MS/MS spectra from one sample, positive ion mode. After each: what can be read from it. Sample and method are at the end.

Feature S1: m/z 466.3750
strong (>30%): 255.232 [C16H31O2+]
medium (5-30%): 256.235 449.347 [C24H49O7+ (NH3 lost)]
weak (<5%): 466.373 [C24H52NO7+ (precursor)]
[M+NH4]+ of C24H48O7; a weak lead is CCCCCCCCCCCCCC(=O)OCCOCCOCCOCCOCCO or something close to it. (p = 0.67). RT 421 s.
Possible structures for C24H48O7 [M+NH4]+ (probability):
- CCCCCCCCCCCCCC(=O)OCCOCCOCCOCCOCCO, p=67%
- not listed, p=33%

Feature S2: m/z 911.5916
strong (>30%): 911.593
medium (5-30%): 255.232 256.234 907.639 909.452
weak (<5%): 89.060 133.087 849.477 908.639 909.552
Likely CCCCCCCCCCCCCC(=O)OCCOCCOCCOCCOCCOCCOCCOCCOCCOCCOCCOCCOCCOCCOCCO or a close isomer (C44H88O17, [M+Na]+). RT 408 s.

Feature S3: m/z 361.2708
strong (>30%): 81.034 [C5H5O+] 95.049 [C6H7O+] 301.251 [C19H34NaO+ (C2H4O2 lost)]
medium (5-30%): 81.070 [C6H9+] 95.085 [C7H11+] 107.049 [C7H7O+] 137.132 [C10H17+] 161.132 [C12H17+] 219.210 [C16H27+ (C5H11NaO3 lost)] 302.256
Tentative composition C21H38NaO3+. Another ion of the same compound would help confirm this. (p = 0.88). RT 431 s.

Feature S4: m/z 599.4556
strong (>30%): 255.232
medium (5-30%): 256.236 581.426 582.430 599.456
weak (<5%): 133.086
Tentative composition C31H65O10+. The selected precursor is its M+2 isotope peak. (p = 0.65). RT 418 s.

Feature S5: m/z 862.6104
strong (>30%): 255.232 [C16H31O2+] 862.610 [C42H88NO16+ (precursor)]
medium (5-30%): 89.060 [C4H9O2+] 133.087 [C6H13O3+] 256.235
weak (<5%): 177.111 [C8H17O4+]
Likely CCCCCCCCCCCCCC(=O)OCCOCCOCCOCCOCCOCCOCCOCCOCCOCCOCCOCCOCCOCCO or a close isomer (C42H84O16, [M+NH4]+). Likely class: Fatty Acyls. (p = 0.78). RT 410 s.
Possible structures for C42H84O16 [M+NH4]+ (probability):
- CCCCCCCCCCCCCC(=O)OCCOCCOCCOCCOCCOCCOCCOCCOCCOCCOCCOCCOCCOCCO, p=78%
- not listed, p=22%

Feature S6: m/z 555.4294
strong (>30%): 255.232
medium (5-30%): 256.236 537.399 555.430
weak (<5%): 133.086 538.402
Tentative composition C29H61O9+. The selected precursor is its M+2 isotope peak. (p = 0.63). RT 419 s.

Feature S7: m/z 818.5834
strong (>30%): 255.232 [C16H31O2+] 818.585 [C40H84NO15+ (precursor)]
medium (5-30%): 89.059 [C4H9O2+] 133.085 [C6H13O3+] 256.236
weak (<5%): 801.557 [C40H81O15+ (NH3 lost)]
Likely CCCCCCCCCCCCCC(=O)OCCOCCOCCOCCOCCOCCOCCOCCOCCOCCOCCOCCOCCO or a close isomer (C40H80O15, [M+NH4]+). (p = 0.78). RT 412 s.
Possible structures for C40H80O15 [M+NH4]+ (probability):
- CCCCCCCCCCCCCC(=O)OCCOCCOCCOCCOCCOCCOCCOCCOCCOCCOCCOCCOCCO, p=78%
- not listed, p=22%

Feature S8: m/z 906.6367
strong (>30%): 255.232 [C16H31O2+] 906.637 [C44H92NO17+ (precursor)]
medium (5-30%): 89.059 [C4H9O2+] 133.086 [C6H13O3+] 256.236
weak (<5%): 177.111 [C8H17O4+]
Likely CCCCCCCCCCCCCC(=O)OCCOCCOCCOCCOCCOCCOCCOCCOCCOCCOCCOCCOCCOCCOCCO or a close isomer (C44H88O17, [M+NH4]+). (p = 0.77). RT 409 s.
Possible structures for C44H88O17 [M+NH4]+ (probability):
- CCCCCCCCCCCCCC(=O)OCCOCCOCCOCCOCCOCCOCCOCCOCCOCCOCCOCCOCCOCCOCCO, p=77%
- not listed, p=23%

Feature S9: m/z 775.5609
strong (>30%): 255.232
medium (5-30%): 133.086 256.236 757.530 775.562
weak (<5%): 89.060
Tentative composition C39H81O14+. The selected precursor is its M+2 isotope peak. (p = 0.69). RT 411 s.

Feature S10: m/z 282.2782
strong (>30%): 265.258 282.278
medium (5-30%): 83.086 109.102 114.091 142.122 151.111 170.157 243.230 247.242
Ion formula C18H36NO+; adduct and structure open. RT 435 s.

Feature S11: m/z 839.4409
strong (>30%): 839.442 [C41H68NaO16+ (precursor)]
medium (5-30%): 539.333 [C31H48NaO6+] 599.353 [C33H52NaO8+] 659.378 [C35H56NaO10+ (C6H12O6 lost)] 719.396 777.441 [C40H66NaO13+ (CH2O3 lost)] 779.421 780.427 837.456
weak (<5%): 836.446
Tentative composition C41H68NaO16+. (p = 0.58). RT 407 s.

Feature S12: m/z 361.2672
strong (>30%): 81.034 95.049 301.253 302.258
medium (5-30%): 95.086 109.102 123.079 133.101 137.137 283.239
Small ions: 133.101 C10H13+, 109.102 C8H13+, 95.086 C7H11+, 95.049 C6H7O+, 81.034 C5H5O+. RT 432 s.

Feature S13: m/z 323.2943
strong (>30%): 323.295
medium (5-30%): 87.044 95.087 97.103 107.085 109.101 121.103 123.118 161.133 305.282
Ion formula C21H39O2+; adduct and structure open. RT 433 s.

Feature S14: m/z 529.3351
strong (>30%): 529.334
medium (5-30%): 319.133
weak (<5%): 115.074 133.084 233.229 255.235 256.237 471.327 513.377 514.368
Ion formula C26H50NaO9+; adduct and structure open. A better scan would help confirm this. RT 417 s.

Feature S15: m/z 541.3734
strong (>30%): 541.372 [C30H53O8+ (precursor)]
medium (5-30%): 89.059 133.085 227.201 [C14H27O2+] 255.233 [C16H31O2+] 539.359
weak (<5%): 105.068 175.097 [C8H15O4+] 177.111 291.233 [C19H31O2+]
Tentative composition C30H53O8+. (p = 0.65). RT 406 s.
Possible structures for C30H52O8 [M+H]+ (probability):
- CCCCCCCCCCCC(=O)OCCOCCOCCOCCOCCOCCOc1ccccc1, p=5%
- CCCCCCCCc1ccc(OCCOCCOCCOCCOCCOCCOC(=O)CCC)cc1, p=5%
- not listed, p=90%

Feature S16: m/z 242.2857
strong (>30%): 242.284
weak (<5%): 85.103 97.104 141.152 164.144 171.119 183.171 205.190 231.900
Ion formula C16H36N+; adduct and structure open. A better scan would help confirm this. RT 424 s.

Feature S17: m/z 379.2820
strong (>30%): 95.049 [C6H7O+] 113.060 [C6H9O2+] 301.251 [C21H33O+ (C2H6O3 lost)] 319.265
medium (5-30%): 81.034 [C5H5O+] 121.101 [C9H13+] 135.118 219.211 [C16H27+ (C7H12O4 lost)] 302.256 379.280 [C23H39O4+ (precursor)]
[M+H]+ of C23H38O4; a weak lead is Persenone A, CCCCCC=CCC=CCCCCCC=CC(=O)CC(O)COC(C)=O or something close to it. (p = 0.51). RT 429 s.
Possible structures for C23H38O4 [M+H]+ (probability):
- Persenone A, CCCCCC=CCC=CCCCCCC=CC(=O)CC(O)COC(C)=O, p=51%
- not listed, p=49%

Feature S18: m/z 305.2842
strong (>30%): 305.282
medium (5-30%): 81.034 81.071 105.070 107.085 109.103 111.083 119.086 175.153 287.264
Ion formula C21H37O+; adduct and structure open. RT 436 s.

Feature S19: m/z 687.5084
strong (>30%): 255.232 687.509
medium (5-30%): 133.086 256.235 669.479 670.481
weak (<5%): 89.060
C35H73O12+; most likely C35H72O12 as [M+H]+. No structure assigned. The selected precursor is its M+2 isotope peak. (p = 0.75). RT 414 s.

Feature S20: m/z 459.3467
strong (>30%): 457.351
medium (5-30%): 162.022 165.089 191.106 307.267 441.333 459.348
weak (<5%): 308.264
Tentative composition C29H47O4+. A better scan would help confirm this. Much of the strong signal is not assigned to this ion. RT 439 s.

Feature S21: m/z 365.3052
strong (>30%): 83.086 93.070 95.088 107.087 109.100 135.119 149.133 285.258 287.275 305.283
Tentative composition C23H41O3+. A better scan would help confirm this. RT 425 s.

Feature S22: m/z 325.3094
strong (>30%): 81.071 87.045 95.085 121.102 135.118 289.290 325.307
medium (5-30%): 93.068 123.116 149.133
Small ions: 123.116 C9H15+, 95.085 C7H11+. RT 426 s.

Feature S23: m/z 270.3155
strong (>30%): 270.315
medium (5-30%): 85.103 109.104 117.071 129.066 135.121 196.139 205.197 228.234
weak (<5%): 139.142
Tentative composition C18H40N+. RT 433 s.

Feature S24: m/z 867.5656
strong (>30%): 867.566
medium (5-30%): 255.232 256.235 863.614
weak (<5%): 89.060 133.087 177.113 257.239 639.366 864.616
Tentative composition C42H84NaO16+. Another ion of the same compound would help confirm this. RT 411 s.

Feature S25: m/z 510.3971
strong (>30%): 255.232 [C16H31O2+]
medium (5-30%): 142.026 [C6H6O4+•] 256.236 369.352 493.373 [C26H53O8+ (NH3 lost)] 510.399 [C26H56NO8+ (precursor)]
weak (<5%): 494.375
[M+NH4]+ of C26H52O8; a weak lead is CCCCCCCCCCCCCC(=O)OCCOCCOCCOCCOCCOCCO or something close to it. (p = 0.59). RT 421 s.
Possible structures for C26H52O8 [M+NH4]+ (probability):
- CCCCCCCCCCCCCC(=O)OCCOCCOCCOCCOCCOCCO, p=59%
- not listed, p=41%

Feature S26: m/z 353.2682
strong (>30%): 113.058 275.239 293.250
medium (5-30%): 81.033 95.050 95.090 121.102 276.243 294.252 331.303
Tentative composition C21H37O4+. RT 423 s.

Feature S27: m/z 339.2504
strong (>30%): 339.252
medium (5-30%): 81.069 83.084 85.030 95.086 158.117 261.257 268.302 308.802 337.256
Tentative composition C18H36NaO4+. A better scan would help confirm this. RT 422 s.

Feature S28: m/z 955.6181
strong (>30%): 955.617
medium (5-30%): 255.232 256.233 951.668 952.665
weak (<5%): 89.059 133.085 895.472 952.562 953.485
Ion formula C46H92NaO18+; adduct and structure open. Another ion of the same compound would help confirm this. RT 407 s.

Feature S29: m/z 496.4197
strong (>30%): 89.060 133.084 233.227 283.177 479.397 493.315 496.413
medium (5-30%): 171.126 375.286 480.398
Tentative composition C26H58NO7+. RT 437 s.

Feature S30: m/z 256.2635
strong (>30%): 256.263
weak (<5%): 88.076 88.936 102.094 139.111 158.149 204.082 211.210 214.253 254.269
C16H34NO+; most likely C16H33NO as [M+H]+. No structure assigned. RT 425 s.

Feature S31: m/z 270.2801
strong (>30%): 228.232 [C14H30NO+ (C3H6 lost)] 270.278 [C17H36NO+ (precursor)]
medium (5-30%): 86.106 88.075 [C4H10NO+ (C13H26 lost)] 97.103 109.104 162.071 229.228
weak (<5%): 117.067 228.203
Tentative composition C17H36NO+. (p = 0.56). RT 438 s.
Possible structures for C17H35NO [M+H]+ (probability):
- N-(propan-2-yl)tetradecanamide, CCCCCCCCCCCCCC(=O)NC(C)C, p=20%
- Capsi-amide, CC(=O)NCCCCCCCCCCCCC(C)C, p=3%
- 12-methyl-N-propan-2-yltridecanamide, CC(C)CCCCCCCCCCC(=O)NC(C)C, p=3%
- not listed, p=74%

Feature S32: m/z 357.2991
strong (>30%): 81.069 95.085 [C7H11+] 109.100 [C8H13+] 121.102 [C9H13+] 123.116 [C9H15+] 135.120 261.256 [C19H33+ (C2H8O4 lost)] 279.268 [C19H35O+ (C2H6O3 lost)] 338.343 339.294
Ion formula C21H41O4+; adduct and structure open. A better scan would help confirm this. (p = 0.98). RT 431 s.

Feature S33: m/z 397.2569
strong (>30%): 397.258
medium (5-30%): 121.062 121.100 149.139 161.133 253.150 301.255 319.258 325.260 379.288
Tentative composition C20H38NaO6+. Another ion of the same compound would help confirm this. RT 432 s.

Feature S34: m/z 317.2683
strong (>30%): 81.070 [C6H9+] 83.086 [C6H11+] 95.086 [C7H11+] 97.100 [C7H13+] 109.102 [C8H13+] 111.116 [C8H15+] 123.116 [C9H15+ (C9H22O4 lost)] 137.133 [C10H17+ (C8H20O4 lost)] 255.233 [C16H31O2+ (C2H6O2 lost)] 281.282
[M+H]+ of C18H36O4; a weak lead is 2-(2-hydroxyethoxy)ethyl tetradecanoate, CCCCCCCCCCCCCC(=O)OCCOCCO or something close to it. Likely class: Fatty Acyls. (p = 0.67). RT 422 s.
Possible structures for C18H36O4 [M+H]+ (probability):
- 2-(2-hydroxyethoxy)ethyl tetradecanoate, CCCCCCCCCCCCCC(=O)OCCOCCO, p=67%
- not listed, p=33%

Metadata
Sample origin: Homo sapiens
Acquired on: maXis impact HD
Material: stool (fecal swab)
Extract: 90% ethanol-water
Method: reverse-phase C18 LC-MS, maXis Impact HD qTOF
Project: American Gut Phase 1 - Metabolomics
